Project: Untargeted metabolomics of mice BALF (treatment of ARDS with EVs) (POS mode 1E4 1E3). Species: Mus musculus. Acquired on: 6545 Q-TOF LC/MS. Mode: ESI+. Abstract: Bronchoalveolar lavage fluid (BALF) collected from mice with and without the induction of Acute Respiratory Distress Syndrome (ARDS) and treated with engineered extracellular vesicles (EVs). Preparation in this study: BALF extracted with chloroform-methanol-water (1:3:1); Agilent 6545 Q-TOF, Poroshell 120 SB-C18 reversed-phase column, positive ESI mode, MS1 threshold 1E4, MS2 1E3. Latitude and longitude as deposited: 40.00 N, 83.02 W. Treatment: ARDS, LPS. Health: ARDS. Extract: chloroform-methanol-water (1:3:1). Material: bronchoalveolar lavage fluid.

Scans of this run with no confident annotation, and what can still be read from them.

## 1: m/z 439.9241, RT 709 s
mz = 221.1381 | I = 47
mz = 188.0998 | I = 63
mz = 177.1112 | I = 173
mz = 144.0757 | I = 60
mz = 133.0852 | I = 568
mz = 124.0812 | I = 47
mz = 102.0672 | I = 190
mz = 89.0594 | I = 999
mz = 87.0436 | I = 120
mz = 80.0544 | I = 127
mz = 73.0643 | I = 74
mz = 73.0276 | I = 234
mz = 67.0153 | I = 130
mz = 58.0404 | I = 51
Unassigned.

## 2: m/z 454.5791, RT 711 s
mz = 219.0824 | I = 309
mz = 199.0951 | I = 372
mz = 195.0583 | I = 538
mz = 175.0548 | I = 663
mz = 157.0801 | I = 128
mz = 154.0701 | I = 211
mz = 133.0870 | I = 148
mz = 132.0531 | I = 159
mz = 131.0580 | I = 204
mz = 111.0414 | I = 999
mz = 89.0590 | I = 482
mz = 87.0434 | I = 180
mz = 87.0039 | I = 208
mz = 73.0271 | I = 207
Unknown.

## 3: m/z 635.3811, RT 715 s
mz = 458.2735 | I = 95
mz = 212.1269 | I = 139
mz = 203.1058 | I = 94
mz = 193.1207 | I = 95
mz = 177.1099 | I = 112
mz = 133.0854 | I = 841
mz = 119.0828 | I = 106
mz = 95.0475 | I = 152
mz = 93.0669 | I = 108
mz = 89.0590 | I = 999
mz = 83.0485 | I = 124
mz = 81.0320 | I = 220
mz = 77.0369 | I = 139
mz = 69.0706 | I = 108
Likely HO-PEG14-OH, OCCOCCOCCOCCOCCOCCOCCOCCOCCOCCOCCOCCOCCOCCO (C28H58O15, [M+H]+). Class: Organooxygen compounds. Estimated probability 0.85.
Peak assignments: 203.1058 = C13H15O2+; 193.1207 = C12H17O2+; 177.1099 = C8H17O4+ from *CCOCCOCCOCCO; 133.0854 = C6H13O3+ from *CCOCCOCCO; 95.0475 = C6H7O+; 89.0590 = C4H9O2+ from *CCOCCO; 83.0485 = C5H7O+; 81.0320 = C5H5O+; 69.0706 = C5H9+
Candidates for C28H58O15 [M+H]+, with the chance of each: HO-PEG14-OH, OCCOCCOCCOCCOCCOCCOCCOCCOCCOCCOCCOCCOCCOCCO (0.85); not listed (0.15)

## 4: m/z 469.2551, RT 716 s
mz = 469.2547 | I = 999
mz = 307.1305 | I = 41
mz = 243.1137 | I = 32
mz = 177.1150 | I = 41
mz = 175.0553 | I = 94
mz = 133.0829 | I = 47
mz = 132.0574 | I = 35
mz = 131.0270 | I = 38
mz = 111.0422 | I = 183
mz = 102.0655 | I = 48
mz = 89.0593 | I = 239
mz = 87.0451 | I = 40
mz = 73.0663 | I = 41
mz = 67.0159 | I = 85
Unassigned.

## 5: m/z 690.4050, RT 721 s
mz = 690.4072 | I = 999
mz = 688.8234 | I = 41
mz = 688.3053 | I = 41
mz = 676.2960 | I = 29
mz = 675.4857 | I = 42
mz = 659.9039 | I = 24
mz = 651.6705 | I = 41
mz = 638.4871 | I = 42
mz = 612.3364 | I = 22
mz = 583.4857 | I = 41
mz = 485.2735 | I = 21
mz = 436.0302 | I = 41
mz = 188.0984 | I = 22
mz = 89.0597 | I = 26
No annotation.

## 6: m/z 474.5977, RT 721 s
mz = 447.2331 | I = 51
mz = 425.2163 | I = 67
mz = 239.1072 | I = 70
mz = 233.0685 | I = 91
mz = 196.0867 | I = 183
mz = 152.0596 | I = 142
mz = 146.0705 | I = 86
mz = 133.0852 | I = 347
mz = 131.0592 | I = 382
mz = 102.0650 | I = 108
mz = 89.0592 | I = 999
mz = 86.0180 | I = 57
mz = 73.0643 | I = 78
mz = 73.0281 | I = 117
Unassigned.

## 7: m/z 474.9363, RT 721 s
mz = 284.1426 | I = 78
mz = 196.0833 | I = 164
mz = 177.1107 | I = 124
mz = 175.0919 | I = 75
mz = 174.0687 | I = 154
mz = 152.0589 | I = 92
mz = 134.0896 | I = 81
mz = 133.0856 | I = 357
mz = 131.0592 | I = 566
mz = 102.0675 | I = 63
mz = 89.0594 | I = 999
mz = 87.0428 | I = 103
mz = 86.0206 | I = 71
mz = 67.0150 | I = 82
No annotation.

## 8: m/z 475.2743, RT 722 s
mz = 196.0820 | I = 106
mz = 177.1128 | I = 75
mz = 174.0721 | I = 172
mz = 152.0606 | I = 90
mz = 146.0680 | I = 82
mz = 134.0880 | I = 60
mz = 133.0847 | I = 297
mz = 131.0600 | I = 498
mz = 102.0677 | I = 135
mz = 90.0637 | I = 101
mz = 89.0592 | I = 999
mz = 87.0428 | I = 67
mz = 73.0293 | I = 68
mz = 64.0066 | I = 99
Ion C20H43O12+, likely [M+H]+ of C20H42O12; structure open. Class: Organooxygen compounds. Estimated probability 0.75.
Peak assignments: 133.0847 = C6H13O3+; 89.0592 = C4H9O2+; 87.0428 = C4H7O2+
Candidates for C20H42O12 [M+H]+, with the chance of each: OCCOCCOCCOCCOCCOOCCOCCOCCOCCOCCO (0.28); not listed (0.72)

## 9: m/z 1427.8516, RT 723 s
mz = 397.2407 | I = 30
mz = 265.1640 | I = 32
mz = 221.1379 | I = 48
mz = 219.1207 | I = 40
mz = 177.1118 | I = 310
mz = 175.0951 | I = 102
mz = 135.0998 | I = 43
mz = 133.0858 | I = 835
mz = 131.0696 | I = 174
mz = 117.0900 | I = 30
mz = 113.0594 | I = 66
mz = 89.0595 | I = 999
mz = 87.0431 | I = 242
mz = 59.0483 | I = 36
No annotation.

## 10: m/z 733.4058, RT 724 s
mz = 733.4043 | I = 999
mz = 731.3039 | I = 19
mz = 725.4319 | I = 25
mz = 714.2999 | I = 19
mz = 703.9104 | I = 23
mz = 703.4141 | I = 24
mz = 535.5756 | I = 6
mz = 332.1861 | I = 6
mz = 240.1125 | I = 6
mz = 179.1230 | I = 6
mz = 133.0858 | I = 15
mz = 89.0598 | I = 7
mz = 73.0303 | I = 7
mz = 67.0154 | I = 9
No confident match or formula.

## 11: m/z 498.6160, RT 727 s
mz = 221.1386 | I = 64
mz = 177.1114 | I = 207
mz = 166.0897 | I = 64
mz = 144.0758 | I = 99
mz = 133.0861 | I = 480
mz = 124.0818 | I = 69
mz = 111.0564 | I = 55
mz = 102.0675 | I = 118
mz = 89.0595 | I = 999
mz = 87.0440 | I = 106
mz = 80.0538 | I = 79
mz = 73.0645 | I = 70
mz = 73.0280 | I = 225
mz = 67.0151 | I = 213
Unknown.

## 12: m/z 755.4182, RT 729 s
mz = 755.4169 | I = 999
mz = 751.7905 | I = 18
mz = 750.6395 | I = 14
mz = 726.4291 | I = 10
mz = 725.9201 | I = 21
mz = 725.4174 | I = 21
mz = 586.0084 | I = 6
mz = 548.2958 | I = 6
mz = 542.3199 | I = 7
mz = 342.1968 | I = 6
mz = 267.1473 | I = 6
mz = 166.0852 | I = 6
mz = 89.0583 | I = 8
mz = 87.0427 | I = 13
No confident match or formula.

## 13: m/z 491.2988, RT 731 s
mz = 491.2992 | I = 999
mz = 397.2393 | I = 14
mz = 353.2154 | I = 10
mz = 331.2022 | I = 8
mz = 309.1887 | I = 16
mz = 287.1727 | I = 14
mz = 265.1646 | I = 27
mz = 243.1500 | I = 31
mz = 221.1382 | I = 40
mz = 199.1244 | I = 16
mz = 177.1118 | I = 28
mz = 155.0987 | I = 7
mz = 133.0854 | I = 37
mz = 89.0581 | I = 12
Unknown.

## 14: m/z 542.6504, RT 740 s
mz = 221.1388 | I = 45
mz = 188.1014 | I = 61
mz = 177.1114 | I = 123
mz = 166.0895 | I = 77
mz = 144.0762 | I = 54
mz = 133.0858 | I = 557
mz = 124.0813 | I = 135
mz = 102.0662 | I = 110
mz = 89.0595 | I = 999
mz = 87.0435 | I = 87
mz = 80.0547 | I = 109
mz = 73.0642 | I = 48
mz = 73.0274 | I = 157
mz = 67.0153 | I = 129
Not annotated.

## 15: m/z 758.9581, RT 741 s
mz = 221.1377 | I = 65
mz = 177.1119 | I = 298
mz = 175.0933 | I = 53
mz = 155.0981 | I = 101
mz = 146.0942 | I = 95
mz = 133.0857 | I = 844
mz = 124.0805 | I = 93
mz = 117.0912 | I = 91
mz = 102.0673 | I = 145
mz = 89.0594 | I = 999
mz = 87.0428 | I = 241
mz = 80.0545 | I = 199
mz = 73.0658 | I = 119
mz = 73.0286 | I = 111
No confident match or formula.
